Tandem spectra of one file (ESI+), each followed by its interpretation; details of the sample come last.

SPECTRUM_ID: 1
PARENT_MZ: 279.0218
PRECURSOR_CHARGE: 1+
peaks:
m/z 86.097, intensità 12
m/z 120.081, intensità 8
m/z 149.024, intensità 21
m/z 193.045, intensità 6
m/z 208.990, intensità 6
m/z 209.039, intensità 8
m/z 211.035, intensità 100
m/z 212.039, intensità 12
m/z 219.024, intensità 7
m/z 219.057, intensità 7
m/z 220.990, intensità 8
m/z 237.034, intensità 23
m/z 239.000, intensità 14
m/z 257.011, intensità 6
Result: Not annotated. RT 161 s.

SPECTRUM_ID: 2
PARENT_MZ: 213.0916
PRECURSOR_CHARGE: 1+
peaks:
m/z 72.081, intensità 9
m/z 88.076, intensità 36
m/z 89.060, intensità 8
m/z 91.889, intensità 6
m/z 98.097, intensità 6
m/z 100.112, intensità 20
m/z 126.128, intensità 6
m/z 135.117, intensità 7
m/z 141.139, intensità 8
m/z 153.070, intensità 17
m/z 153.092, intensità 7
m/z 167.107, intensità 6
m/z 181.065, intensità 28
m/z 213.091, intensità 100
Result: Precursor loses CH4O to 181.065, C2H4O2 to 153.070. By mass alone: 153.070 C12H9+, 135.117 C10H15+, 98.097 C6H12N+, 89.060 C4H9O2+, 88.076 C4H10NO+, 72.081 C4H10N+. Possible markers: 89.060 (polyethylene glycol unit). RT 175 s.

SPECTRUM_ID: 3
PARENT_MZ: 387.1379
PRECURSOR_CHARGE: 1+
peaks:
m/z 52.901, intensità 3
m/z 70.066, intensità 23 (C4H8N+)
m/z 89.060, intensità 9
m/z 133.087, intensità 7
m/z 134.097, intensità 6 (C9H12N+)
m/z 178.033, intensità 100 (C9H8NOS+)
m/z 179.036, intensità 6
m/z 279.732, intensità 4
m/z 296.075, intensità 8 (C17H14NO2S+ loss of C3H9NO2)
m/z 311.246, intensità 5
m/z 350.303, intensità 4
m/z 387.138, intensità 11 (C20H23N2O4S+ (precursor))
Result: [M+H]+ of C20H22N2O4S; best candidate, uncertain: CNCCN1C(=O)C(OC(C)=O)C(c2ccc(O)cc2)Sc2ccccc21. Class: Benzothiazepines. A better scan would help confirm this. Confidence 0.69. RT 187 s.
Candidates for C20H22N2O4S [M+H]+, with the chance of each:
  CNCCN1C(=O)C(OC(C)=O)C(c2ccc(O)cc2)Sc2ccccc21: 0.69
  something else: 0.31

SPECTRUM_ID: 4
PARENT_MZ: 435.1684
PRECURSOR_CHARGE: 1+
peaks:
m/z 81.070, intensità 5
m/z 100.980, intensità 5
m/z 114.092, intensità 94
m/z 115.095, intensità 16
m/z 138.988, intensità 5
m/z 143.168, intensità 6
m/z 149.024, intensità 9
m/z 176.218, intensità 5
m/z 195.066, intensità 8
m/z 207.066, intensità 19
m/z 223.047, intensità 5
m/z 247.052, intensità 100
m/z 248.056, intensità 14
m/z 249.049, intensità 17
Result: By mass alone: 114.092 C6H12NO+, 81.070 C6H9+. RT 206 s.

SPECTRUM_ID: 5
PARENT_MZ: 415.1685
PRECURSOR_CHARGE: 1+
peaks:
m/z 57.070, intensità 6 (C4H9+)
m/z 71.086, intensità 8 (C5H11+)
m/z 90.977, intensità 12
m/z 111.044, intensità 10 (C6H7O2+)
m/z 129.055, intensità 13 (C6H9O3+)
m/z 130.087, intensità 9 (C6H12NO2+)
m/z 144.137, intensità 6
m/z 147.065, intensità 7 (C6H11O4+)
m/z 161.132, intensità 10 (C12H17+)
m/z 178.032, intensità 100 (C9H8NOS+)
m/z 179.036, intensità 10
m/z 255.196, intensità 6
m/z 290.102, intensità 12
m/z 415.168, intensità 13 (C22H27N2O4S+ (precursor))
Result: [M+H]+ of C22H26N2O4S; best candidate, uncertain: Diltiazem, COc1ccc(C2Sc3ccccc3N(CCN(C)C)C(=O)C2OC(C)=O)cc1. Class: Benzothiazepines. Confidence 0.62. RT 212 s.
Candidates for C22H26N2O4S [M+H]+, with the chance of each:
  Diltiazem, COc1ccc(C2Sc3ccccc3N(CCN(C)C)C(=O)C2OC(C)=O)cc1: 0.62
  something else: 0.38

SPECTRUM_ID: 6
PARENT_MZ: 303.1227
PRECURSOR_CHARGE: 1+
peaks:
m/z 81.070, intensità 2
m/z 90.977, intensità 17
m/z 124.076, intensità 9
m/z 159.044, intensità 6 (C10H7O2+ loss of C7H12O3)
m/z 177.055, intensità 5 (C10H9O3+ loss of C7H10O2)
m/z 180.102, intensità 42
m/z 181.106, intensità 5
m/z 195.066, intensità 8 (C10H11O4+ loss of C7H8O)
m/z 207.066, intensità 100 (C11H11O4+ loss of C6H8O)
m/z 208.069, intensità 13
m/z 237.869, intensità 2
m/z 275.128, intensità 4 (C16H19O4+ loss of CO)
m/z 285.112, intensità 4
m/z 303.122, intensità 3 (C17H19O5+ (precursor))
Result: Tentatively mycophenolic acid, COc1c(C)c2c(c(O)c1CC=C(C)CCC(=O)O)C(=O)OC2 or a related isomer (C17H20O6, [M+H-H2O]+). This ion alone may not settle the call. Confidence 0.53. RT 217 s.

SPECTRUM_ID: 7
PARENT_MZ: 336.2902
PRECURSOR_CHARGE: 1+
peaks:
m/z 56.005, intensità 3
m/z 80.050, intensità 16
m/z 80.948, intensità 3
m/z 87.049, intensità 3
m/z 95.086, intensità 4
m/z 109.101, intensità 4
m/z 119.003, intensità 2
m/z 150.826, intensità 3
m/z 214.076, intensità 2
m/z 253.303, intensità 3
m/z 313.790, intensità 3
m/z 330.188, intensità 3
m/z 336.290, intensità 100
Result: The ion is C21H38NO2+. RT 224 s.

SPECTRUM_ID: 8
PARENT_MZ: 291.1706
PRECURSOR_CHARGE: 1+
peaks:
m/z 57.070, intensità 3
m/z 58.066, intensità 3
m/z 74.060, intensità 9 (C3H8NO+)
m/z 88.076, intensità 5 (C4H10NO+)
m/z 90.977, intensità 5
m/z 91.889, intensità 3
m/z 118.086, intensità 3
m/z 122.081, intensità 7 (C4H12NO3+ loss of C12H11N)
m/z 166.087, intensità 100 (C9H12NO2+ loss of C7H11NO)
m/z 167.090, intensità 10
m/z 237.829, intensità 3
m/z 242.248, intensità 20
m/z 243.251, intensità 6
m/z 264.061, intensità 2
Result: Tentative composition C16H23N2O3+. Confidence 0.53. RT 253 s.

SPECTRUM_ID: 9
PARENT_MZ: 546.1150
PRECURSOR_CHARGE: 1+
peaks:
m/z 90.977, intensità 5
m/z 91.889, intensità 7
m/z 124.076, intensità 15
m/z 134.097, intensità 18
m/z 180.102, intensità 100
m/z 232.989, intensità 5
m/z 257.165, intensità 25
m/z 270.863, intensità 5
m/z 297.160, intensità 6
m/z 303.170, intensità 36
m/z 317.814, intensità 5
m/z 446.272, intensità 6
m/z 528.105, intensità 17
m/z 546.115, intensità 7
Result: Precursor loses H2O to 528.105. By mass alone: 134.097 C9H12N+, 124.076 C7H10NO+. RT 256 s.

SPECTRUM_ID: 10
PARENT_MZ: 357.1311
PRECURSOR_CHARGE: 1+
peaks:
m/z 90.977, intensità 3
m/z 220.935, intensità 2
m/z 229.047, intensità 27 (C11H10NaO4+ loss of C7H12O2)
m/z 230.051, intensità 4
m/z 357.131, intensità 100 (C18H22NaO6+ (precursor))
Result: [M+Na]+ of C18H22O6; best candidate, uncertain: COC(=O)CCC(C)=CCc1c(O)c2c(c(C)c1OC)COC2=O. Class: Isocoumarans. Confidence 0.52. RT 288 s.
Candidates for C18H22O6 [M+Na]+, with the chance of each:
  COC(=O)CCC(C)=CCc1c(O)c2c(c(C)c1OC)COC2=O: 0.52
  COc1c(C)c2c(c(O)c1CC=C(C)CC(C)C(=O)O)C(=O)OC2: 0.07
  COc1c(C)c2c(c(O)c1CC=C(C)C(C)CC(=O)O)C(=O)OC2: 0.06
  COC(=O)CCC=CCCc1c(O)c2c(c(C)c1OC)COC2=O: 0.03
  something else: 0.32

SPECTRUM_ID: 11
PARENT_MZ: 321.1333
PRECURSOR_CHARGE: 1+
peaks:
m/z 62.061, intensità 21
m/z 81.070, intensità 6 (C6H9+)
m/z 91.889, intensità 4
m/z 95.086, intensità 4 (C7H11+)
m/z 177.055, intensità 6 (C10H9O3+ loss of C7H12O3)
m/z 199.170, intensità 5
m/z 207.066, intensità 100 (C11H11O4+ loss of C6H10O2)
m/z 208.069, intensità 19
m/z 210.127, intensità 3
m/z 230.081, intensità 4
m/z 275.128, intensità 9 (C16H19O4+ loss of CH2O2)
m/z 285.112, intensità 5 (C17H17O4+ loss of 2 H2O)
m/z 303.123, intensità 5 (C17H19O5+ loss of H2O)
m/z 321.134, intensità 31 (C17H21O6+ (precursor))
Result: [M+H]+ of C17H20O6; probably mycophenolic acid, COc1c(C)c2c(c(O)c1CC=C(C)CCC(=O)O)C(=O)OC2 or a near isomer. Class: Isocoumarans. Confidence 0.88. RT 290 s.
Candidates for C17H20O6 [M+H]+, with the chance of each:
  mycophenolic acid, COc1c(C)c2c(c(O)c1CC=C(C)CCC(=O)O)C(=O)OC2: 0.36
  COc1c(C)c2c(c(O)c1CC=C(C)CCC(=O)O)CC(=O)O2: 0.04
  something else: 0.60

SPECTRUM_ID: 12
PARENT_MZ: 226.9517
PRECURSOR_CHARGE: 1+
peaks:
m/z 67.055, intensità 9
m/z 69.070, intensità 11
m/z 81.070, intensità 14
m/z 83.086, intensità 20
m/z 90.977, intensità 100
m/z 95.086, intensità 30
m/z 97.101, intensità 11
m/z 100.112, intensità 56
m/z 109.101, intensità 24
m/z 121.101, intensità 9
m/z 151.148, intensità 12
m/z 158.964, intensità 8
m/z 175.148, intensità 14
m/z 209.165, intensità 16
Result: Not annotated. RT 292 s.

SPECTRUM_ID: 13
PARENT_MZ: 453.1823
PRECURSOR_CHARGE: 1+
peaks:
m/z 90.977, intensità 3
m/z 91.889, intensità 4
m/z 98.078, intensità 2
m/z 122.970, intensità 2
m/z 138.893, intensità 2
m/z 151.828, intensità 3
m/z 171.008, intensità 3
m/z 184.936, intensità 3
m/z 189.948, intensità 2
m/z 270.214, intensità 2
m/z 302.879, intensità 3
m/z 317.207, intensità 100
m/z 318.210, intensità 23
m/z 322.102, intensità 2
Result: Candidate ion formulas, none certain: C18H34N2O7PS+ (54% of fragment height). RT 321 s.

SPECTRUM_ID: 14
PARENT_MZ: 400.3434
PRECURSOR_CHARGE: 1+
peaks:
m/z 71.086, intensità 9 (C5H11+)
m/z 74.097, intensità 8 (C4H12N+)
m/z 85.029, intensità 100 (C4H5O2+)
m/z 101.060, intensità 7 (C5H9O2+)
m/z 111.044, intensità 11 (C6H7O2+)
m/z 128.954, intensità 11
m/z 129.055, intensità 12 (C6H9O3+)
m/z 275.153, intensità 8
m/z 283.262, intensità 8
m/z 317.207, intensità 35
m/z 333.181, intensità 7
m/z 341.267, intensità 7
m/z 364.283, intensità 7
m/z 400.342, intensità 35 (C23H46NO4+ (precursor))
Result: Tentative composition C23H46NO4+. Class: Fatty Acyls. Confidence 0.82. RT 321 s.

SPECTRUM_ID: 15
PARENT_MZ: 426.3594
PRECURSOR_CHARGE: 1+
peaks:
m/z 58.088, intensità 3
m/z 60.081, intensità 12 (C3H10N+)
m/z 85.029, intensità 100 (C4H5O2+)
m/z 86.032, intensità 6
m/z 90.977, intensità 8
m/z 91.889, intensità 5
m/z 98.927, intensità 3
m/z 165.092, intensità 3
m/z 170.144, intensità 4
m/z 190.012, intensità 3
m/z 199.812, intensità 3
m/z 320.979, intensità 3
m/z 392.359, intensità 3
m/z 426.358, intensità 23 (C25H48NO4+ (precursor))
Result: The ion is C25H48NO4+. Class: Fatty Acyls. A better scan would help confirm this. Confidence 0.97. RT 325 s.

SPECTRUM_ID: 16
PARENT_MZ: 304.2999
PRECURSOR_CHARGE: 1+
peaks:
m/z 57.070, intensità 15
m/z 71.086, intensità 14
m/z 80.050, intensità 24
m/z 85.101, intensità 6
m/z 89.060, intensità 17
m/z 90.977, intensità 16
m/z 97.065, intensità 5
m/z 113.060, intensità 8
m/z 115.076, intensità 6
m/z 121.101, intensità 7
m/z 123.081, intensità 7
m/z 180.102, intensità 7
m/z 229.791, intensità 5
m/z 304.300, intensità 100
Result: Tentative composition C21H38N+. RT 343 s.

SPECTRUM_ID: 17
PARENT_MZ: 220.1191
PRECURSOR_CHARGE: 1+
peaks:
m/z 70.066, intensità 11 (C4H8N+ loss of C6H6N4O)
m/z 85.076, intensità 13 (C4H9N2+ loss of C6H5N3O)
m/z 110.071, intensità 16 (C5H8N3+ loss of C5H6N2O)
m/z 111.092, intensità 14 (C6H11N2+ loss of C4H3N3O)
m/z 112.087, intensità 34 (C5H10N3+ loss of C5H4N2O)
m/z 124.087, intensità 11 (C6H10N3+ loss of C4H4N2O)
m/z 136.088, intensità 13 (C7H10N3+ loss of C3H4N2O)
m/z 137.083, intensità 51 (C6H9N4+ loss of C4H5NO)
m/z 138.103, intensità 13 (C7H12N3+ loss of C3H2N2O)
m/z 161.082, intensità 27 (C8H9N4+ loss of C2H5NO)
m/z 178.109, intensità 42 (C8H12N5+ loss of C2H2O)
m/z 179.093, intensità 100 (C8H11N4O+ loss of C2H3N)
m/z 202.109, intensità 15 (C10H12N5+ loss of H2O)
m/z 220.119, intensità 21 (C10H14N5O+ (precursor))
Result: Tentative composition C10H14N5O+. Confidence 0.69. RT 446 s.

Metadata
Organism: Homo sapiens
Mass spectrometer: Q Exactive
Preparation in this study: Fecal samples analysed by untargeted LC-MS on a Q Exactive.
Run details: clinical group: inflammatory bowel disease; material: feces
Data set: IBD Stool Samples Metabolomics
Keywords: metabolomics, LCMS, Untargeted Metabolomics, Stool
